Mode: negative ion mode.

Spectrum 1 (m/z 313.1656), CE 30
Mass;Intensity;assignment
57.0348;174;C3H5O-
59.0137;999;C2H3O2-
91.0223;270;
223.9356;196;
295.2279;226;
313.1663;319;C16H25O6- (precursor)
Assignment: The ion is C16H25O6-. This scan alone may not settle the call. The spectrum may be mixed. Observed at 197 s.

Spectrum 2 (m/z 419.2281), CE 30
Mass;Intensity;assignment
59.0138;999;C2H3O2-
73.0295;267;C3H5O2-
87.0092;342;C3H3O3-
97.0658;628;C6H9O-
99.0452;281;C5H7O2-
113.0609;269;C6H9O2-
135.1639;362;
258.1788;278;
Assignment: Tentative composition C20H35O9-. The spectrum may be mixed. Observed at 197 s.

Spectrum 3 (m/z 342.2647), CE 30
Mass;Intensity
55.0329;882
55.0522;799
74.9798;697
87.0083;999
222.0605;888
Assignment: Tentative composition C19H36NO4-. Some main peaks are unassigned, so the spectrum may be mixed. Observed at 198 s.

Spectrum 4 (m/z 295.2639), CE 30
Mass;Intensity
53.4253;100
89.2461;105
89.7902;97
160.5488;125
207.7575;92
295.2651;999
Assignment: Tentative composition C19H35O2-. This scan alone may not settle the call. Observed at 198 s.

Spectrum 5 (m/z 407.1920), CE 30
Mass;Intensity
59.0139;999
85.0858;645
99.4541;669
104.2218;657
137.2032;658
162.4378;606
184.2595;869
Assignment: The ion is C18H31O10-. This scan alone may not settle the call. Some main peaks are unassigned, so the spectrum may be mixed. Observed at 198 s.

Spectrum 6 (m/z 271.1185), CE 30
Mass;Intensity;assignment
59.0138;399;C2H3O2-
73.0299;292;C3H5O2-
87.0088;490;C3H3O3-
96.0692;260;
127.0410;219;C6H7O3-
130.1175;228;
183.1031;243;C10H15O3- (C3H4O3 lost)
253.1813;270;
271.1175;999;C13H19O6- (precursor)
Assignment: Tentative composition C13H19O6-. This scan alone may not settle the call. The spectrum may be mixed. Observed at 198 s.

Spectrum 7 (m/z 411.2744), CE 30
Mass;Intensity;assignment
55.9486;135;
59.0138;999;C2H3O2-
124.9829;112;
143.9907;115;
177.8183;127;
318.2256;121;
393.3371;123;
Assignment: Tentative composition C23H39O6-. The spectrum may be mixed. Observed at 199 s.

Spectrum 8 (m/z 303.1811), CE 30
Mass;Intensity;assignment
54.9814;249;
56.9242;226;
59.0139;999;C2H3O2-
69.0898;250;
87.0088;531;C3H3O3-
99.0455;234;C5H7O2-
113.0612;239;C6H9O2-
185.0826;247;C9H13O4-
Assignment: Tentative composition C15H27O6-. The spectrum may be mixed. Observed at 199 s.

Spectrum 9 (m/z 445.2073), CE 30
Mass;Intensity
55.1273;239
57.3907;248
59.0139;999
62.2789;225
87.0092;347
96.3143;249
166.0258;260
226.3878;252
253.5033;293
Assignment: Tentative composition C21H33O10-. This scan alone may not settle the call. The spectrum may be mixed. Observed at 199 s.

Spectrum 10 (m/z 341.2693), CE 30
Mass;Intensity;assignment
59.0138;999;C2H3O2-
79.9759;607;
87.0091;885;C3H3O3-
127.0399;644;C6H7O3-
Assignment: Tentative composition C20H37O4-. The spectrum may be mixed. Observed at 199 s.

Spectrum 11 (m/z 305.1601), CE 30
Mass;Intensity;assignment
59.0139;999;C2H3O2-
113.0612;445;C6H9O2-
141.0182;534;
144.9858;265;
180.0192;288;
Assignment: Tentative composition C14H25O7-. Observed at 199 s.

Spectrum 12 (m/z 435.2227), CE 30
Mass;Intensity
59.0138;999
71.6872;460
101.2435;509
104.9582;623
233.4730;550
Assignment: The ion is C20H35O10-. This scan alone may not settle the call. The spectrum may be mixed. Observed at 199 s.

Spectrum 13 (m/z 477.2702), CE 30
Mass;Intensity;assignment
57.0346;32;
59.0139;153;C2H3O2-
59.8902;29;
143.8146;32;
214.0502;45;
281.2487;999;C18H33O2-
287.0653;29;
412.0266;32;
467.2670;28;
Assignment: Tentative composition C23H41O10-. This ion alone may not settle the call. The spectrum may be mixed. Observed at 199 s.

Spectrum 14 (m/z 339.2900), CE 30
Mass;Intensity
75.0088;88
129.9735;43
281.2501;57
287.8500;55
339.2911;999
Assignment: Tentative composition C21H39O3-. Observed at 200 s.

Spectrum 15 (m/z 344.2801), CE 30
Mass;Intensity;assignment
53.7531;59;
59.0139;999;C2H3O2-
73.6538;57;
78.5066;56;
82.2358;66;
87.0088;94;C3H3O3-
93.8262;58;
Assignment: The ion is C19H38NO4-. Observed at 201 s.

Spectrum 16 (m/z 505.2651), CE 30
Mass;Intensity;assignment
61.9885;18;
78.9590;17;
140.0121;28;
182.0461;16;
211.9619;17;
224.0689;80;
242.0440;21;
242.1748;18;
264.2611;15;
281.2147;18;
281.2484;999;C18H33O2-
282.2510;38;
449.8075;17;
482.2882;16;
Assignment: Tentative composition C24H41O11-. This ion alone may not settle the call. Observed at 201 s.

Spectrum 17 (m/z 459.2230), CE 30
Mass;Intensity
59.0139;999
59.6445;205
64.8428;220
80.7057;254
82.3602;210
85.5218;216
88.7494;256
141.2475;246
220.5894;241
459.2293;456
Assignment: Tentative composition C22H35O10-. This ion alone may not settle the call. Some main peaks are unassigned, so the spectrum may be mixed. The spectrum may be mixed. Observed at 201 s.

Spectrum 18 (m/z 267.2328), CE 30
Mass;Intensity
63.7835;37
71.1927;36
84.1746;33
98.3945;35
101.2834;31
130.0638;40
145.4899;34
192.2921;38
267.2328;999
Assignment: Tentative composition C17H31O2-. This scan alone may not settle the call. Observed at 201 s.

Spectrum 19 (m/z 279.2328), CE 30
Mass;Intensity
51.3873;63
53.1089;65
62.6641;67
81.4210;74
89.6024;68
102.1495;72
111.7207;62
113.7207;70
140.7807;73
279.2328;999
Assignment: The ion is C18H31O2-. This scan alone may not settle the call. Observed at 202 s.

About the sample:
Sample origin: Caenorhabditis elegans
Acquired on: Thermo Orbitrap ID-X Tribrid
Run details: time: day 1 adult; genotype: wild type; medium: NGM plates with OP50, 51 mM NaCl; material: whole worms (day 1 adults); method: negative mode lipidomics, C18; sample source: C.Elegans tissue
Study: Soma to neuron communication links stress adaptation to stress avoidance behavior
